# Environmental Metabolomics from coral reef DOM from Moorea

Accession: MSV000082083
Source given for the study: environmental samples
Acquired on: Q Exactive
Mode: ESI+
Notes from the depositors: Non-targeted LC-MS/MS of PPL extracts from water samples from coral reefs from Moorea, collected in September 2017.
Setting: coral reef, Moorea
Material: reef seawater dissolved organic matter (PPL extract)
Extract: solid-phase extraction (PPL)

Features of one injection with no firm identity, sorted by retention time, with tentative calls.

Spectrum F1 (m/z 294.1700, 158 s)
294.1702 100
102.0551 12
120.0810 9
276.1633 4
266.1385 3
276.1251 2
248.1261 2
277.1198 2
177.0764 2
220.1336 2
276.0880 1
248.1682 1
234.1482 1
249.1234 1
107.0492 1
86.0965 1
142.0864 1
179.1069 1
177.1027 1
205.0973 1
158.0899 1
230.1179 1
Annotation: Tentative composition C16H24NO4+. Estimated probability 0.89.
Peak formulas, by exact mass: 86.0965 = C5H12N+ | 102.0551 = C4H8NO2+ | 107.0492 = C7H7O+ | 120.0810 = C8H10N+ | 142.0864 = C7H12NO2+ | 179.1069 = C11H15O2+ | 220.1336 = C13H18NO2+ loss of C3H6O2 | 230.1179 = C14H16NO2+ loss of C2H8O2 | 234.1482 = C14H20NO2+ loss of C2H4O2 | 266.1385 = C14H20NO4+ loss of C2H4 | 294.1702 = C16H24NO4+ (precursor)

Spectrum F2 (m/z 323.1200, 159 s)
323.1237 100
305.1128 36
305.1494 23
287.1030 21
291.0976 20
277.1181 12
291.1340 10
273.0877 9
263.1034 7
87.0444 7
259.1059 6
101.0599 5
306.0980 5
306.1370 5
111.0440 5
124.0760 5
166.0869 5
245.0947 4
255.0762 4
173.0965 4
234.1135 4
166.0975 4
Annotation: Low-mass fragments fit 166.0869 C9H12NO2+, 124.0760 C7H10NO+, 111.0440 C6H7O2+, 101.0599 C5H9O2+, 87.0444 C4H7O2+. Formula: undetermined. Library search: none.

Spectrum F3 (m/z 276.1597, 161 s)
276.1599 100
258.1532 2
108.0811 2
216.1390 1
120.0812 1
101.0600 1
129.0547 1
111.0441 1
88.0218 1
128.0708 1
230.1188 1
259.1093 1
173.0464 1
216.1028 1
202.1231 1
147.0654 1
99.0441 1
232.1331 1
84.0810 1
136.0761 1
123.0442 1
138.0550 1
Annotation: The ion is C16H22NO3+. Estimated probability 0.96.
Chance of each structure for C16H21NO3 [M+H]+: Annotine, CC12CC34C5CCCN3CC=CC4(O)C1CC5OC2=O: 36% | O=C(O)CCCCC(=O)NC1CCCc2ccccc21: 5% | other: 59%
Peak formulas, by exact mass: 84.0810 = C5H10N+ | 99.0441 = C5H7O2+ | 101.0600 = C5H9O2+ | 108.0811 = C7H10N+ | 111.0441 = C6H7O2+ | 120.0812 = C8H10N+ | 123.0442 = C7H7O2+ | 128.0708 = C6H10NO2+ | 129.0547 = C6H9O3+ | 136.0761 = C8H10NO+ | 138.0550 = C7H8NO2+ | 173.0464 = C10H7NO2+• | 202.1231 = C13H16NO+ loss of C3H6O2 | 216.1028 = C13H14NO2+ loss of C3H8O | 216.1390 = C14H18NO+ loss of C2H4O2 | 230.1188 = C14H16NO2+ loss of C2H6O | 232.1331 = C14H18NO2+ loss of C2H4O | 276.1599 = C16H22NO3+ (precursor)

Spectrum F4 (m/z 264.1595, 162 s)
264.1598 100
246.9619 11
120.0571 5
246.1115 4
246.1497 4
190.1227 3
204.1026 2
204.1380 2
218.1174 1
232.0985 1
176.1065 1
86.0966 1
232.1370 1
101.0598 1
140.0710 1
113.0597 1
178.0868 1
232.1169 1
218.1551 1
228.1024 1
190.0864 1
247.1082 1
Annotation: The ion is C15H22NO3+. Estimated probability 0.91.
Peak formulas, by exact mass: 86.0966 = C5H12N+ | 101.0598 = C5H9O2+ | 113.0597 = C6H9O2+ | 120.0571 = C8H8O+• | 140.0710 = C7H10NO2+ | 176.1065 = C11H14NO+ loss of C4H8O2 | 178.0868 = C10H12NO2+ loss of C5H10O | 190.0864 = C11H12NO2+ loss of C4H10O | 190.1227 = C12H16NO+ loss of C3H6O2 | 204.1026 = C12H14NO2+ loss of C3H8O | 204.1380 = C13H18NO+ loss of C2H4O2 | 218.1174 = C13H16NO2+ loss of C2H6O | 218.1551 = C14H20NO+ loss of CH2O2 | 246.1497 = C15H20NO2+ loss of H2O | 264.1598 = C15H22NO3+ (precursor)

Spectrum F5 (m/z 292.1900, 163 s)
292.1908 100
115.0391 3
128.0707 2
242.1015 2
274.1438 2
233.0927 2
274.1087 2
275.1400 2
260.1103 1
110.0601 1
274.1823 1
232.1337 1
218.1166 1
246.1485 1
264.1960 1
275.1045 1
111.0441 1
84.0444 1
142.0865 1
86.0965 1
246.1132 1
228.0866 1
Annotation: Tentative composition C17H26NO3+. Estimated probability 0.76.
Peak formulas, by exact mass: 84.0444 = C4H6NO+ | 86.0965 = C5H12N+ | 110.0601 = C6H8NO+ | 111.0441 = C6H7O2+ | 115.0391 = C5H7O3+ | 128.0707 = C6H10NO2+ | 142.0865 = C7H12NO2+ | 232.1337 = C14H18NO2+ loss of C3H8O | 246.1485 = C15H20NO2+ loss of C2H6O | 264.1960 = C16H26NO2+ loss of CO | 292.1908 = C17H26NO3+ (precursor)

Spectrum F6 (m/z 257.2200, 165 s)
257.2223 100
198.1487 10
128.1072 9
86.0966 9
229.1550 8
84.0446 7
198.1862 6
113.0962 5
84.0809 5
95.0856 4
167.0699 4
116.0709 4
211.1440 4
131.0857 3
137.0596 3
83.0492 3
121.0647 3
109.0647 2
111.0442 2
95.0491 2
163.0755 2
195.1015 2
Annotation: Formula: undetermined. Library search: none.

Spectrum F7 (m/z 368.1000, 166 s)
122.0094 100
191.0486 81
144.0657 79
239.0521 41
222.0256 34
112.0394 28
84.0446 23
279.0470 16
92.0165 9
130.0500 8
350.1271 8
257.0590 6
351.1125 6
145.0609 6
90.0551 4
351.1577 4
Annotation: Low-mass fragments fit 145.0609 C5H9N2O3+, 144.0657 C6H10NO3+, 130.0500 C5H8NO3+, 112.0394 C5H6NO2+, 84.0446 C4H6NO+. Often a marker: 84.0446 (glutamate or glutamine fragment); isomers are possible. Formula: undetermined. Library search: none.

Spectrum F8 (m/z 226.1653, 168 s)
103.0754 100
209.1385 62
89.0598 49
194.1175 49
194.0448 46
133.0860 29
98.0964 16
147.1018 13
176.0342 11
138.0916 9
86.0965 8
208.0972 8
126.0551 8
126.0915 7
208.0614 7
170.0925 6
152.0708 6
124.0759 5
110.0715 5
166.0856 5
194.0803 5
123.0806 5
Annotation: Tentatively COCCOCCOCCOCCO or a related isomer (C9H20O5, [M+NH4]+). Estimated probability 0.50.
Chance of each structure for C9H20O5 [M+NH4]+: COCCOCCOCCOCCO: 41% | other: 59%
Peak formulas, by exact mass: 89.0598 = C4H9O2+ | 103.0754 = C5H11O2+ | 123.0806 = C8H11O+ | 133.0860 = C6H13O3+ loss of C3H11NO2 | 147.1018 = C7H15O3+ loss of C2H9NO2 | 209.1385 = C9H21O5+ loss of NH3

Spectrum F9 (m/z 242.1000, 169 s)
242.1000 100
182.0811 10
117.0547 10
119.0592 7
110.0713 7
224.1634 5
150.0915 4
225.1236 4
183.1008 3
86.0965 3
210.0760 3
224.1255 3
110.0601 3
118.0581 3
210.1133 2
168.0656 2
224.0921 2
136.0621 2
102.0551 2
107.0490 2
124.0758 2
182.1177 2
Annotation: Tentative composition C9H17NNaO5+. A better scan would help confirm this.

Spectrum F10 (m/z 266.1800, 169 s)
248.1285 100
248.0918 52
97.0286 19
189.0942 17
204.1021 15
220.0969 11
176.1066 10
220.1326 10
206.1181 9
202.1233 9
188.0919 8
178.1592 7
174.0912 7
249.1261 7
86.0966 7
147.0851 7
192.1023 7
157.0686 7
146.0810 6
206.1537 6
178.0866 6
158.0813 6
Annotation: Low-mass fragments fit 86.0966 C5H12N+. Formula: undetermined. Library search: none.

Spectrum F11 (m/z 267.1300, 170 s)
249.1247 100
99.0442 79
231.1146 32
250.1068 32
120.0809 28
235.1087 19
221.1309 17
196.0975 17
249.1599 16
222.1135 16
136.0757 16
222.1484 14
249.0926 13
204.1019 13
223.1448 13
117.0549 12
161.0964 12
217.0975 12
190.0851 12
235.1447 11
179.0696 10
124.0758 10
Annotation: Low-mass fragments fit 124.0758 C7H10NO+, 117.0549 C5H9O3+, 99.0442 C5H7O2+. Formula: undetermined. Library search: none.

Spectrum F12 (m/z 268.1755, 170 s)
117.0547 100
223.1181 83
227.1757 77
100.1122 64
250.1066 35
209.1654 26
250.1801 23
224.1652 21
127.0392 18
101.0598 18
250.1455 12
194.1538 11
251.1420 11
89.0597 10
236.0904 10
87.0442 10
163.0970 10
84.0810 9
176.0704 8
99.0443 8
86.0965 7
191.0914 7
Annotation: Tentative composition C11H26NO6+. Estimated probability 0.67.
Peak formulas, by exact mass: 87.0442 = C4H7O2+ | 89.0597 = C4H9O2+ | 99.0443 = C5H7O2+ | 101.0598 = C5H9O2+ | 117.0547 = C5H9O3+ | 127.0392 = C6H7O3+ | 163.0970 = C7H15O4+ | 191.0914 = C8H15O5+ loss of C3H11NO | 223.1181 = C9H19O6+ loss of C2H7N

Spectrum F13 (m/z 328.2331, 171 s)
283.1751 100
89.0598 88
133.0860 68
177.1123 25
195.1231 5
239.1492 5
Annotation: Tentatively CCOCCOCCOCCOCCOCCOCCO (C14H30O7, [M+NH4]+). Class: Organooxygen compounds. Estimated probability 0.63.
Chance of each structure for C14H30O7 [M+NH4]+: CCOCCOCCOCCOCCOCCOCCO: 63% | other: 37%
Peak formulas, by exact mass: 89.0598 = C4H9O2+ | 133.0860 = C6H13O3+ | 177.1123 = C8H17O4+ | 195.1231 = C8H19O5+ | 239.1492 = C10H23O6+ loss of C4H11NO | 283.1751 = C12H27O7+ loss of C2H7N

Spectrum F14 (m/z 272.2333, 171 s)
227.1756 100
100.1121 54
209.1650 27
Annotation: Mass differences fit C2H7N to 227.1756. Tentative formulas, best first: C14H30N3O2+ (100% of fragment height). If right, neutral C14H29N3O2, [M+H]+. Under C14H30N3O2+: peaks explained: 227.1756 C12H23N2O2+, 209.1650 C12H21N2O+, 100.1121 C6H14N+. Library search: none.

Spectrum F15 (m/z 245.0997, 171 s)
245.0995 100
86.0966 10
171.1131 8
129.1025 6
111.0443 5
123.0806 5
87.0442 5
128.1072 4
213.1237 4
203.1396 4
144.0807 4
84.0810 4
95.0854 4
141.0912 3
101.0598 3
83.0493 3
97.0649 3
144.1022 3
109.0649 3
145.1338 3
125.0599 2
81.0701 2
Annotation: Low-mass fragments fit 171.1131 C8H15N2O2+, 129.1025 C6H13N2O+, 109.0649 C7H9O+, 101.0598 C5H9O2+, 95.0854 C7H11+, 87.0442 C4H7O2+, 86.0966 C5H12N+, 84.0810 C5H10N+, 83.0493 C5H7O+, 81.0701 C6H9+. Often a marker: 86.0966 (leucine or isoleucine immonium), 84.0810 (lysine or pipecolate immonium); isomers are possible. Formula: undetermined. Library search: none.

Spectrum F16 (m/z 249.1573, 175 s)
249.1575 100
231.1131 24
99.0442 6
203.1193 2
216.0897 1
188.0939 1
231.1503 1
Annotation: The ion is C12H22N2NaO2+. This ion alone may not settle the call.

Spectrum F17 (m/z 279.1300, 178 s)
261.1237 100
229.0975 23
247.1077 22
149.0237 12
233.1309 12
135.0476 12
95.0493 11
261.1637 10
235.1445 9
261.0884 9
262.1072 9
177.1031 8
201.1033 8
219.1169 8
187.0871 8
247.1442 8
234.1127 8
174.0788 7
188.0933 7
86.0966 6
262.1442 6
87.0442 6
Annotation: Low-mass fragments fit 95.0493 C6H7O+, 87.0442 C4H7O2+, 86.0966 C5H12N+. Formula: undetermined. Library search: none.

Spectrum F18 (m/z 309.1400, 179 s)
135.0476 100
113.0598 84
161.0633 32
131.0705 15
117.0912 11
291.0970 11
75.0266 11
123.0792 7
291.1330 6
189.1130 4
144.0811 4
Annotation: Formula: undetermined. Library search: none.

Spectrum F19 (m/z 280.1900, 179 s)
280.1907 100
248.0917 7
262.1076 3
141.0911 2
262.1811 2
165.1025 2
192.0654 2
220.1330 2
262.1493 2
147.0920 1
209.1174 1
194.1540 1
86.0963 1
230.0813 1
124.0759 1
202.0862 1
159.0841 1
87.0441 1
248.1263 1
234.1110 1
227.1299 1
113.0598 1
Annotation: Tentative composition C16H26NO3+.

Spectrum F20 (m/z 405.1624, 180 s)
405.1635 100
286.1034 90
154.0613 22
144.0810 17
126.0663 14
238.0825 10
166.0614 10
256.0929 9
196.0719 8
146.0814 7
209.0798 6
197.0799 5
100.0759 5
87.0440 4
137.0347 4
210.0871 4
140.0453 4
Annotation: Low-mass fragments fit 154.0613 C6H8N3O2+, 146.0814 C6H12NO3+, 144.0810 C10H10N+, 126.0663 C5H8N3O+, 100.0759 C5H10NO+. Tentative formulas, best first: C15H25N4O9+ (97% of fragment height). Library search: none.

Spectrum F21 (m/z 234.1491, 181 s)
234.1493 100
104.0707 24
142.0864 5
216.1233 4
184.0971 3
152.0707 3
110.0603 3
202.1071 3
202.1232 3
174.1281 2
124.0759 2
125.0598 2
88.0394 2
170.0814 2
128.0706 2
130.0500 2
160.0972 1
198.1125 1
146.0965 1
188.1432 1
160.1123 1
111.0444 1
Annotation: Tentative composition C14H20NO2+. Estimated probability 0.88.
Peak formulas, by exact mass: 88.0394 = C3H6NO2+ | 104.0707 = C4H10NO2+ | 110.0603 = C6H8NO+ | 111.0444 = C6H7O2+ | 124.0759 = C7H10NO+ | 125.0598 = C7H9O2+ | 128.0706 = C6H10NO2+ | 142.0864 = C7H12NO2+ loss of C7H8 | 146.0965 = C10H12N+ loss of C4H8O2 | 152.0707 = C8H10NO2+ loss of C6H10 | 160.1123 = C11H14N+ loss of C3H6O2 | 174.1281 = C12H16N+ loss of C2H4O2 | 188.1432 = C13H18N+ loss of CH2O2 | 202.1232 = C13H16NO+ loss of CH4O | 234.1493 = C14H20NO2+ (precursor)

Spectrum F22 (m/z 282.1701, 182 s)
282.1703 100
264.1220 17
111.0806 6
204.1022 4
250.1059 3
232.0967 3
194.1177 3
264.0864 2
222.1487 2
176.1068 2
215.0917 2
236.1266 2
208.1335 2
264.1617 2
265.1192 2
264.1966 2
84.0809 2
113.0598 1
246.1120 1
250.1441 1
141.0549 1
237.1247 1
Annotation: Tentative composition C15H24NO4+.
